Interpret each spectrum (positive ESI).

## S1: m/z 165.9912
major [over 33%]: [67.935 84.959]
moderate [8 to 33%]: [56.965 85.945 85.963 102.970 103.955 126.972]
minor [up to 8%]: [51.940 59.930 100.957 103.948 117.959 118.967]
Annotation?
Likely inorganic or metal-containing ion. Confidence 0.80. It comes off at 12.8 min.

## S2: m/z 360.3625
major [over 33%]: [91.054 [C7H7+]]
moderate [8 to 33%]: [268.300 [C18H38N+] 360.363 [precursor]]
minor [up to 8%]: [65.598 102.385 225.519 239.311]
Identity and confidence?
Cetalkonium, CCCCCCCCCCCCCCCC[N+](C)(C)Cc1ccccc1 or a close isomer (C25H46N, [M]+). Confidence 0.97. It comes off at 12.9 min.
Ranked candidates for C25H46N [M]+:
- Cetalkonium, CCCCCCCCCCCCCCCC[N+](C)(C)Cc1ccccc1: 0.97
- something else: 0.03

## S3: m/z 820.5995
major [over 33%]: [89.059 [C4H9O2+] 133.086 [C6H13O3+]]
minor [up to 8%]: [96.885 127.943]
Best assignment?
Ion formula probably C40H86NO15+. Confidence 0.64. It comes off at 13.3 min.
Ranked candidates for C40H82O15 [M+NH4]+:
- CCCCCCCCCCCCOCCOCCOCCOCCOCCOCCOCCOCCOCCOCCOCCOCCOCCOCCO: 0.12
- CCCCCCOCCOCCOCCOCCOCCOCCOCCOCCOCCOCCOCCOCCOCCOCCOCCCCCC: 0.05
- something else: 0.83

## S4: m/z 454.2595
major [over 33%]: [89.059 98.060 [C5H8NO+] 181.086 [C10H13O3+] 195.101 [C11H15O3+] 221.081 [C12H13O4+]]
moderate [8 to 33%]: [133.086 161.132 [C12H17+] 180.078 [C10H12O3+•] 189.127 [C13H17O+] 195.065 [C10H11O4+] 219.101 [C13H15O3+] 259.133 [C16H19O3+] 315.195 [C20H27O3+] 357.204 [C22H29O4+]]
Annotation?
Ion formula probably C27H36NO5+. Confidence 0.74. It comes off at 13.3 min.

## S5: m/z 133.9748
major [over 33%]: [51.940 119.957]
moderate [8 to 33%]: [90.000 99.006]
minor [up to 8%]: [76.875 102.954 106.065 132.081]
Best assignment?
Likely inorganic or metal-containing ion. Confidence 0.80. It comes off at 12.5 min.

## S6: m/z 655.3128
major [over 33%]: [595.291 [C35H39N4O5+] 655.311 [precursor]]
moderate [8 to 33%]: [535.271]
minor [up to 8%]: [250.260 449.200 [C21H29N4O7+] 493.222 494.229 495.237 564.271 [C31H38N3O7+] 567.259 [C33H35N4O5+] 596.294 624.296 627.289]
Identity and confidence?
Ion C37H43N4O7+, likely [M+H]+ of C37H42N4O7; structure open. Likely class: Tetrapyrroles and derivatives. Confidence 0.85. It comes off at 12.0 min.

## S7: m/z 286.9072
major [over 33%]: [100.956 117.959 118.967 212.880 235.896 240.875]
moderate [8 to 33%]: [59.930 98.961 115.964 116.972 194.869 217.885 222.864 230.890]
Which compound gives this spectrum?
Likely inorganic or metal-containing ion. Confidence 0.80. It comes off at 13.2 min.

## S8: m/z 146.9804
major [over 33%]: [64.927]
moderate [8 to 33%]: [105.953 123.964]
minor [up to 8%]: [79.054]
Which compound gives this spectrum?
Likely inorganic or metal-containing ion. A better scan would help confirm this. Confidence 0.78. It comes off at 13.4 min.

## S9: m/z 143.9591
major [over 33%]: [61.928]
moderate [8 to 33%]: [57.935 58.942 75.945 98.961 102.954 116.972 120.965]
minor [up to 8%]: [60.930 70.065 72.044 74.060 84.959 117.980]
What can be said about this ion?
Likely inorganic or metal-containing ion. Confidence 0.80. It comes off at 12.8 min.

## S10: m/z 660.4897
major [over 33%]: [89.059 [C4H9O2+] 133.086 [C6H13O3+]]
moderate [8 to 33%]: [87.044 [C4H7O2+]]
minor [up to 8%]: [79.873 151.098 168.853 211.853 237.891 243.152 477.550]
Which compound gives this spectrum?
Ion C32H70NO12+, likely [M+NH4]+ of C32H66O12; structure open. Confidence 0.82. It comes off at 11.9 min.

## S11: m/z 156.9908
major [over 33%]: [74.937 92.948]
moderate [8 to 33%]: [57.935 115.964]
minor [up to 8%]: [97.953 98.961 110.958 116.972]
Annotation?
Likely inorganic or metal-containing ion. Confidence 0.80. It comes off at 13.0 min.

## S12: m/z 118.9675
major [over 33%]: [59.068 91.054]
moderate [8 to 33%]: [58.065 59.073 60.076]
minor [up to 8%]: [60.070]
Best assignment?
Unknown. It comes off at 11.9 min.

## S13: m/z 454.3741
major [over 33%]: [89.059 [C4H9O2+] 98.060 181.086 [C10H13O3+] 195.101 [C11H15O3+] 221.081 223.097]
moderate [8 to 33%]: [93.070 [C7H9+] 133.086 [C6H13O3+] 195.065 208.073 245.117 259.133 315.196 357.206]
Identity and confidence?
The ion is C23H52NO7+. A better scan would help confirm this. Confidence 0.94. It comes off at 13.1 min.

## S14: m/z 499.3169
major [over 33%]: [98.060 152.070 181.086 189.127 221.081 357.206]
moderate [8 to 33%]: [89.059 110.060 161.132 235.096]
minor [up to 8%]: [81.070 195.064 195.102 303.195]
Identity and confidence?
Tentative formulas, best first: C29H43N2O5+, score 0.75. Under C29H43N2O5+: peaks explained: 357.206 C22H29O4+, 303.195 C19H27O3+, 235.096 C13H15O4+, 221.081 C12H13O4+, 195.102 C11H15O3+, 195.064 C10H11O4+, 189.127 C13H17O+, 181.086 C10H13O3+, 161.132 C12H17+, 152.070 C8H10NO2+, 110.060 C6H8NO+, 98.060 C5H8NO+, 81.070 C6H9+. It comes off at 13.1 min.

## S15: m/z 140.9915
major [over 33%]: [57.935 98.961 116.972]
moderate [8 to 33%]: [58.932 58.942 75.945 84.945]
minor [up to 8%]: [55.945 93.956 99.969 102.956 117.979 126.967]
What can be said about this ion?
Likely inorganic or metal-containing ion. Confidence 0.80. It comes off at 12.6 min.

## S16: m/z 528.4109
major [over 33%]: [89.059 [C4H9O2+] 133.086 [C6H13O3+]]
moderate [8 to 33%]: [71.085 [C5H11+] 85.101 [C6H13+]]
minor [up to 8%]: [87.044 [C4H7O2+] 177.114 501.909]
Best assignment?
Tentatively CCCCCCCCCCOCCOCCOCCOCCOCCOCCOCCOCCO or a related isomer (C26H54O9, [M+NH4]+). Confidence 0.69. It comes off at 12.2 min.
Ranked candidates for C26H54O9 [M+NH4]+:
- CCCCCCCCCCOCCOCCOCCOCCOCCOCCOCCOCCO: 0.69
- something else: 0.31

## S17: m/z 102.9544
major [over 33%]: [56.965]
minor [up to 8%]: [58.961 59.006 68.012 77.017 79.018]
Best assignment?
Likely inorganic or metal-containing ion. Confidence 0.80. It comes off at 13.0 min.

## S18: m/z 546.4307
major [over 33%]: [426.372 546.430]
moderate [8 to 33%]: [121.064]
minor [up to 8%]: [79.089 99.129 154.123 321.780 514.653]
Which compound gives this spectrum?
Fragments with one fitting formula: 154.123 C9H16NO+, 121.064 C8H9O+. Tentative formulas, best first: C37H56NO2+, score 0.49. It comes off at 12.8 min.

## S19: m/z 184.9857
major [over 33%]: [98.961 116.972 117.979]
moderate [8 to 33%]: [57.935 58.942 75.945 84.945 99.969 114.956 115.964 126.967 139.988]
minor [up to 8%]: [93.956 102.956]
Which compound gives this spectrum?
Likely inorganic or metal-containing ion. Confidence 0.80. It comes off at 12.8 min.

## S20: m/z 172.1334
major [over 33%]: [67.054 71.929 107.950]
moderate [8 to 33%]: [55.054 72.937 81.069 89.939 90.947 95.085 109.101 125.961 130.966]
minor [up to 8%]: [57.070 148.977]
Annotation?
The ion is C9H18NO2+. Some main peaks are unassigned, so the spectrum may be mixed. It comes off at 11.6 min.

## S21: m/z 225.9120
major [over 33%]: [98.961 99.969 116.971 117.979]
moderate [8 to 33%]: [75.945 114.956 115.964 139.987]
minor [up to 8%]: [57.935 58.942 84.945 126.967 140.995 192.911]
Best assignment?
Likely inorganic or metal-containing ion. Confidence 0.80. It comes off at 13.0 min.

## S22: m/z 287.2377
major [over 33%]: [57.070 [C4H9+] 201.164 [C15H21+]]
moderate [8 to 33%]: [100.956 117.959 118.967 131.085 [C10H11+] 133.101 [C10H13+] 145.101 [C11H13+] 159.117 [C12H15+] 187.148 [C14H19+] 199.148 [C15H19+] 212.880 217.159 [C15H21O+] 235.896]
What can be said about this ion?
Ion formula probably C20H31O+. Confidence 0.80. It comes off at 12.3 min.

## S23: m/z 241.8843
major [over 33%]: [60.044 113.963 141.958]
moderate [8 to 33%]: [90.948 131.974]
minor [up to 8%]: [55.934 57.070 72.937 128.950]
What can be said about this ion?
Likely inorganic or metal-containing ion. Confidence 0.80. It comes off at 13.0 min.

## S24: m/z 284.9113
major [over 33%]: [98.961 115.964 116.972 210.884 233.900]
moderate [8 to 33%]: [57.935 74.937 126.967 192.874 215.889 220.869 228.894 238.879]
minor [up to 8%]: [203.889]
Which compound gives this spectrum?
Likely inorganic or metal-containing ion. Confidence 0.80. It comes off at 12.1 min.

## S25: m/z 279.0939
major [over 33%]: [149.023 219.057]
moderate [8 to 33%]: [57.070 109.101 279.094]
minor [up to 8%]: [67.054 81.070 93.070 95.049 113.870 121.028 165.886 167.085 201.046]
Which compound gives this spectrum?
Ion formula probably C18H16OP+. Some main peaks are unassigned, so the spectrum may be mixed. It comes off at 12.7 min.

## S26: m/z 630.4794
major [over 33%]: [89.059 [C4H9O2+]]
moderate [8 to 33%]: [87.044 [C4H7O2+] 133.086 [C6H13O3+]]
minor [up to 8%]: [85.101 [C6H13+] 117.091 [C6H13O2+] 143.865]
Best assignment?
Ion formula probably C31H68NO11+. Confidence 0.78. It comes off at 13.0 min.
Ranked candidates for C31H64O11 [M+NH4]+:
- CCCCCCCCCCCOCCOCCOCCOCCOCCOCCOCCOCCOCCOCCO: 0.30
- CCCCCCCCCCOCC(C)OCCOCCOCCOCCOCCOCCOCCOCCOCCO (in silico): 0.04
- something else: 0.66

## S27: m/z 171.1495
major [over 33%]: [55.054 [C4H7+] 72.044 [C3H6NO+] 88.952]
moderate [8 to 33%]: [53.939 60.957 78.997 83.085 [C6H11+] 89.071 [C3H9N2O+] 106.963]
minor [up to 8%]: [57.070 [C4H9+] 59.047 97.007 113.963]
What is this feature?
Ion C9H19N2O+, likely [M+H]+ of C9H18N2O; structure open. Confidence 0.86. It comes off at 11.7 min.
Ranked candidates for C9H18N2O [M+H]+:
- 3-Cyclohexyl-1,1-dimethylurea, CN(C)C(=O)NC1CCCCC1: 0.27
- something else: 0.73

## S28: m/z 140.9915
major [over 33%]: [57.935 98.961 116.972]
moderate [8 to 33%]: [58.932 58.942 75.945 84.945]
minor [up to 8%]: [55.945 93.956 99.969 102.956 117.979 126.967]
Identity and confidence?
Likely inorganic or metal-containing ion. Confidence 0.80. It comes off at 13.1 min.

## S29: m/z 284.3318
major [over 33%]: [60.081 [C3H10N+] 284.331 [precursor]]
moderate [8 to 33%]: [57.070 [C4H9+]]
minor [up to 8%]: [58.065 71.085 [C5H11+] 76.918 76.923 113.964 116.971 182.112]
Best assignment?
Likely cetrimonium, CCCCCCCCCCCCCCCC[N+](C)(C)C or a close isomer (C19H42N, [M]+). Likely class: Organonitrogen compounds. Confidence 0.75. It comes off at 12.1 min.
Ranked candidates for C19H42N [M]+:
- cetrimonium, CCCCCCCCCCCCCCCC[N+](C)(C)C: 0.75
- something else: 0.25

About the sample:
Organism: Piper fimbriulatum
Study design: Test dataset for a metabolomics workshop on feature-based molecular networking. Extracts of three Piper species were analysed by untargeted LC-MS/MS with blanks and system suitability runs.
Method: Orbitrap ID-X, LC-MS/MS
Study: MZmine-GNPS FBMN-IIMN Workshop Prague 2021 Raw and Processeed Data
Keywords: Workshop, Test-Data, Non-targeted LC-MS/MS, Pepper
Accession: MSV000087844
